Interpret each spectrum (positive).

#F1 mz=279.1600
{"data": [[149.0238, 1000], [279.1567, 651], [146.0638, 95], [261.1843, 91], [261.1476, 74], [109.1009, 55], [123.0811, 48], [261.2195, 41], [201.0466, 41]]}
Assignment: Ion C16H23O4+, likely [M+H]+ of C16H22O4; structure open. Class: Benzene and substituted derivatives. Eluted at 3.5 min.
Candidates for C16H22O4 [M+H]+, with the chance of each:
  0.30 Dibutyl phthalate, CCCCOC(=O)c1ccccc1C(=O)OCCCC
  0.17 MEHP, CCCCC(CC)COC(=O)c1ccccc1C(=O)O
  0.13 Diisobutyl phthalate, CC(C)COC(=O)c1ccccc1C(=O)OCC(C)C
  0.06 Octyl hydrogen phthalate, CCCCCCCCOC(=O)c1ccccc1C(=O)O
  0.34 not listed

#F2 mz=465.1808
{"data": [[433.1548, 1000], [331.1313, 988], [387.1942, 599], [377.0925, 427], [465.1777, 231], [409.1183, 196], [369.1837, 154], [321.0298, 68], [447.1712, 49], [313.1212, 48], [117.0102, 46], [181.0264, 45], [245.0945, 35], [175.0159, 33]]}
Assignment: Precursor loses CH4O to 433.1548, C4H8 to 409.1183. Eluted at 3.6 min.

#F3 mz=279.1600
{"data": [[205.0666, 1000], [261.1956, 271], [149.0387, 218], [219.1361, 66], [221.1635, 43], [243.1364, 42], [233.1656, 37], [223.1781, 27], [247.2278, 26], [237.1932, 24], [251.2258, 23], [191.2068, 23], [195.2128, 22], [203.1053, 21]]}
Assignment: Ion formula probably C16H23O4+. This scan alone may not settle the call. Some main peaks are unassigned, so the spectrum may be mixed. Eluted at 3.5 min.

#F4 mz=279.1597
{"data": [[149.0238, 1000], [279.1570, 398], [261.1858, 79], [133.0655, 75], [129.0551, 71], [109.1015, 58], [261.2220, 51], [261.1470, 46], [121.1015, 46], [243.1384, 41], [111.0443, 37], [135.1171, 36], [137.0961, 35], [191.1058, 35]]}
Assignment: Ion C16H23O4+, likely [M+H]+ of C16H22O4; structure open. Eluted at 3.9 min.
Candidates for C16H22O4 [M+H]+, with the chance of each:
  0.16 Dibutyl phthalate, CCCCOC(=O)c1ccccc1C(=O)OCCCC
  0.06 Octyl hydrogen phthalate, CCCCCCCCOC(=O)c1ccccc1C(=O)O
  0.06 Diisobutyl phthalate, CC(C)COC(=O)c1ccccc1C(=O)OCC(C)C
  0.03 bis(pent-2-ynyl) hexanedioate, CCC#CCOC(=O)CCCCC(=O)OCC#CCC
  0.69 not listed

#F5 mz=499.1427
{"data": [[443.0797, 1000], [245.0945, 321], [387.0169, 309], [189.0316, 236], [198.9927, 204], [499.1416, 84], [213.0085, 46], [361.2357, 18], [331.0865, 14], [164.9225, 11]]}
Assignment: Precursor loses C4H8 to 443.0797. Formula candidates: C15H32O16P+ (93% of fragment height). If right, neutral C15H31O16P, [M+H]+. Eluted at 3.3 min.

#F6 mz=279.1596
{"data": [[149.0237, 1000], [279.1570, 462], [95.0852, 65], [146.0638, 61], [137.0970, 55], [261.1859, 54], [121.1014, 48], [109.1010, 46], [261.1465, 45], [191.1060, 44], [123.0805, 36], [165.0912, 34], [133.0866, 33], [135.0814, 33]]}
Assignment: Ion C16H23O4+, likely [M+H]+ of C16H22O4; structure open. Eluted at 3.7 min.
Candidates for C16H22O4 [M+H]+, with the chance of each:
  0.16 Dibutyl phthalate, CCCCOC(=O)c1ccccc1C(=O)OCCCC
  0.10 Diisobutyl phthalate, CC(C)COC(=O)c1ccccc1C(=O)OCC(C)C
  0.04 Octyl hydrogen phthalate, CCCCCCCCOC(=O)c1ccccc1C(=O)O
  0.70 not listed

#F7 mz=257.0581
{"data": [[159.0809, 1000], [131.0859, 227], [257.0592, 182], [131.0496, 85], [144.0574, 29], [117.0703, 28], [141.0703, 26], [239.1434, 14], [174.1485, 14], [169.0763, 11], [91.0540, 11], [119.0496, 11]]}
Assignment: Precursor loses H3PO4 to 159.0809. Ion formula probably C11H14O5P+. Eluted at 3.0 min.

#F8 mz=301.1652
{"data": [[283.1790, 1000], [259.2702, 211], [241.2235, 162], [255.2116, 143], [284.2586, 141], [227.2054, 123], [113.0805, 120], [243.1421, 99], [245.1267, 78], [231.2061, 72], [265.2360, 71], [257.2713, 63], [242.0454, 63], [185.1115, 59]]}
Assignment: Ion formula probably C15H25O6+. This ion alone may not settle the call. Eluted at 3.7 min.

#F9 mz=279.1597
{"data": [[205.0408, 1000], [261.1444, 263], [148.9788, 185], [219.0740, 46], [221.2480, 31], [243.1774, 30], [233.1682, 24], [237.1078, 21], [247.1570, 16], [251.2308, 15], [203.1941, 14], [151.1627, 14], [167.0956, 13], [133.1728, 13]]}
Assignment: Composition C16H23O4+; not identified further. This scan alone may not settle the call. Some main peaks are unassigned, so the spectrum may be mixed. Eluted at 3.9 min.

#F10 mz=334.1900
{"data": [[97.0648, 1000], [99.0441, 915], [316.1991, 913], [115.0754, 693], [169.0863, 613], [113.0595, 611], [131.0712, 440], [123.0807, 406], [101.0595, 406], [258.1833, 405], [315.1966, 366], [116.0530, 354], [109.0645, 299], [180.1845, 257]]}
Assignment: No confident match or formula. Eluted at 3.4 min.

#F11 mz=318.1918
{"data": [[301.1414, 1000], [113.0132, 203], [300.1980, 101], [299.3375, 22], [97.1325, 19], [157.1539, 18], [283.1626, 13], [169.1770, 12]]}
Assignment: Composition C15H28NO6+; not identified further. This scan alone may not settle the call. Some main peaks are unassigned, so the spectrum may be mixed. Eluted at 3.8 min.

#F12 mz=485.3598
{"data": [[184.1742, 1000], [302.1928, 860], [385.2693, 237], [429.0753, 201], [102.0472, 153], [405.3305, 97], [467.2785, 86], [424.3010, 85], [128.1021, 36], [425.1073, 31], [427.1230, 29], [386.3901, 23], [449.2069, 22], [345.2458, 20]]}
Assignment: Ion formula probably C26H49N2O6+. This scan alone may not settle the call. Some main peaks are unassigned, so the spectrum may be mixed. Eluted at 3.3 min.

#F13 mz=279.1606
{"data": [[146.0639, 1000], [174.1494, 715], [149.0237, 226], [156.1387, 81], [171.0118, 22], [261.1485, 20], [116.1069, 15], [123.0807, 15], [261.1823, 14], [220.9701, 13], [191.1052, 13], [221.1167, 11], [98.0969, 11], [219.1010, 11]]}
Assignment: Ion formula probably C16H23O4+. This scan alone may not settle the call. Some main peaks are unassigned, so the spectrum may be mixed. Eluted at 3.2 min.

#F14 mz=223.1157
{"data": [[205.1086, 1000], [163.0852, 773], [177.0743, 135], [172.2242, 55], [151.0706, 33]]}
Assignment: Precursor loses C2H6O to 177.0743. Composition C13H19OS+; not identified further. This scan alone may not settle the call. Eluted at 3.9 min.

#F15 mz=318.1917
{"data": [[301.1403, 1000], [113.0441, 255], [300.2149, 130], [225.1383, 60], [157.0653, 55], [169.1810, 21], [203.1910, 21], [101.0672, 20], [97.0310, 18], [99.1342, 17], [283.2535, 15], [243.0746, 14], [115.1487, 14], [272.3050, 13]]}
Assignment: Composition C15H28NO6+; not identified further. This scan alone may not settle the call. Some main peaks are unassigned, so the spectrum may be mixed. Eluted at 3.6 min.

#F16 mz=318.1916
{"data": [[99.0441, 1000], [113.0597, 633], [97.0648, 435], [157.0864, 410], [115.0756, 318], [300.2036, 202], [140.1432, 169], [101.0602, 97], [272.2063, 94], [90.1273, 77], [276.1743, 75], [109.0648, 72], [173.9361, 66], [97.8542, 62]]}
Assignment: Ion C15H28NO6+, likely [M+NH4]+ of C15H24O6; structure open. Eluted at 3.5 min.

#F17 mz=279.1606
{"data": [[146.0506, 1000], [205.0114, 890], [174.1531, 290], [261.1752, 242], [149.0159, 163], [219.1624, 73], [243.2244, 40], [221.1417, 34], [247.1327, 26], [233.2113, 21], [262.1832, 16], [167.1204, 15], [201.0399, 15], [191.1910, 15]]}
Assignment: Composition C16H23O4+; not identified further. This scan alone may not settle the call. Some main peaks are unassigned, so the spectrum may be mixed. Eluted at 3.2 min.

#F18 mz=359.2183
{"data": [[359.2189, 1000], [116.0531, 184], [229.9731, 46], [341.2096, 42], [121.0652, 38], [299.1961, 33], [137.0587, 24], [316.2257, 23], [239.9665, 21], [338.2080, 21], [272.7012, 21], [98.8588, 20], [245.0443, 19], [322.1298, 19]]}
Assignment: Precursor loses H2O to 341.2096, C2H4O2 to 299.1961. Ion formula probably C17H31N2O6+. This ion alone may not settle the call. Eluted at 3.8 min.

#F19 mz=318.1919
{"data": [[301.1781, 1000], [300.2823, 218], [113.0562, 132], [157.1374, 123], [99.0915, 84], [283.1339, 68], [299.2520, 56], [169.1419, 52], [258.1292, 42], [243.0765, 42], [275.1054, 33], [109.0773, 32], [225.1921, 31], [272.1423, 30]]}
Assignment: Composition C15H28NO6+; not identified further. This scan alone may not settle the call. Some main peaks are unassigned, so the spectrum may be mixed. Eluted at 3.3 min.

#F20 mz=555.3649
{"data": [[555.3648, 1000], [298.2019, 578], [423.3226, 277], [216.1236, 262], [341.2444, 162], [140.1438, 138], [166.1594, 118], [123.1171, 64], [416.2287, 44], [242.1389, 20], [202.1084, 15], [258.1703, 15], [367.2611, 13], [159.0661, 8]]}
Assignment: Precursor loses C5H8O4 to 423.3226. Ion C29H51N2O8+, likely [M+H]+ of C29H50N2O8; structure open. This scan alone may not settle the call. Eluted at 3.5 min.

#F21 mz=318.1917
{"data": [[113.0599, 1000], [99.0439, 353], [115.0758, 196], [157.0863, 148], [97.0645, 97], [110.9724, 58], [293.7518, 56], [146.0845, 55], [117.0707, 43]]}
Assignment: Ion formula probably C15H28NO6+. This scan alone may not settle the call. Eluted at 3.6 min.

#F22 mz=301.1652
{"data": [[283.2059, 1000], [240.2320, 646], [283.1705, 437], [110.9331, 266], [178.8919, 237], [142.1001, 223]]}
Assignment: Ion formula probably C15H25O6+. This ion alone may not settle the call. Eluted at 3.8 min.

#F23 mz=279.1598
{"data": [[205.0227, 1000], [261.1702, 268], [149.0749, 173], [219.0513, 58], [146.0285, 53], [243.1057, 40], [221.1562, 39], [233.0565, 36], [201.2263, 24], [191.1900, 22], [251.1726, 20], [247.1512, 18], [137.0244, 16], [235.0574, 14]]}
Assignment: Composition C16H23O4+; not identified further. This scan alone may not settle the call. Some main peaks are unassigned, so the spectrum may be mixed. Eluted at 3.4 min.

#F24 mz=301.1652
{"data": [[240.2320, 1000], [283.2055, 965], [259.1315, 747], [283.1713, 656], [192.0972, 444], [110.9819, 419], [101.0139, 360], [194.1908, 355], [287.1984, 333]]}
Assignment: Ion formula probably C15H25O6+. This ion alone may not settle the call. Eluted at 3.7 min.

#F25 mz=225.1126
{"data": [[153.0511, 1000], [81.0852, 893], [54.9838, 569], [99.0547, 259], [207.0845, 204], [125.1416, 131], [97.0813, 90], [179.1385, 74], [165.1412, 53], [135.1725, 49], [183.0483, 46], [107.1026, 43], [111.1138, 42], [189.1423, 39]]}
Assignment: Composition C12H17O4+; not identified further. This scan alone may not settle the call. Some main peaks are unassigned, so the spectrum may be mixed. Eluted at 3.7 min.

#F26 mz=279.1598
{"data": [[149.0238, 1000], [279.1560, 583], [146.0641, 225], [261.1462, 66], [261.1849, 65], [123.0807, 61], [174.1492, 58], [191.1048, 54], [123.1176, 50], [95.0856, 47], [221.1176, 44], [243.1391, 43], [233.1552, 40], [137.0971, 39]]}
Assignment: Ion C16H23O4+, likely [M+H]+ of C16H22O4; structure open. Eluted at 3.4 min.
Candidates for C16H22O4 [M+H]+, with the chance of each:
  0.16 Octyl hydrogen phthalate, CCCCCCCCOC(=O)c1ccccc1C(=O)O
  0.07 Dibutyl phthalate, CCCCOC(=O)c1ccccc1C(=O)OCCCC
  0.05 Diisobutyl phthalate, CC(C)COC(=O)c1ccccc1C(=O)OCC(C)C
  0.03 MEHP, CCCCC(CC)COC(=O)c1ccccc1C(=O)O
  0.69 not listed

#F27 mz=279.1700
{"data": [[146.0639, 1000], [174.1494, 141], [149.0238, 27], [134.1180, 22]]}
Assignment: Ion formula probably C15H23N2O3+. This scan alone may not settle the call. Some main peaks are unassigned, so the spectrum may be mixed. Eluted at 3.0 min.

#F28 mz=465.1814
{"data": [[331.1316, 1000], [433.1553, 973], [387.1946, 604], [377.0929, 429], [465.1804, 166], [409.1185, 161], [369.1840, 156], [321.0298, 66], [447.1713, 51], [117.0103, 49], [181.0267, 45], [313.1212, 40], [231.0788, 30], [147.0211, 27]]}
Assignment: Precursor loses CH4O to 433.1553, C4H8 to 409.1185. Formula candidates: C21H29N4O6S+ (100% of fragment height); C27H30O5P+ (100% of fragment height). Eluted at 3.9 min.

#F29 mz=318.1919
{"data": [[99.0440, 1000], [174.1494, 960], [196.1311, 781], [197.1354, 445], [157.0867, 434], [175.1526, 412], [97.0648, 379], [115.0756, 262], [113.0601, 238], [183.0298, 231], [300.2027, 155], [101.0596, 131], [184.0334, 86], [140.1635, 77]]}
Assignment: Composition C15H28NO6+; not identified further. This scan alone may not settle the call. Eluted at 3.3 min.

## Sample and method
Species: Homo sapiens
Mass spectrometer: LTQ Velos ETD
Preparation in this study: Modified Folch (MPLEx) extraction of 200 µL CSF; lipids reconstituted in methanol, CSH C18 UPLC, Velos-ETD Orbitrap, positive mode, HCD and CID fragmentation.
Sample: method: lipidomics LC-MS/MS positive mode; clinical group: reference population (no known metabolic disease); material: cerebrospinal fluid
Dataset: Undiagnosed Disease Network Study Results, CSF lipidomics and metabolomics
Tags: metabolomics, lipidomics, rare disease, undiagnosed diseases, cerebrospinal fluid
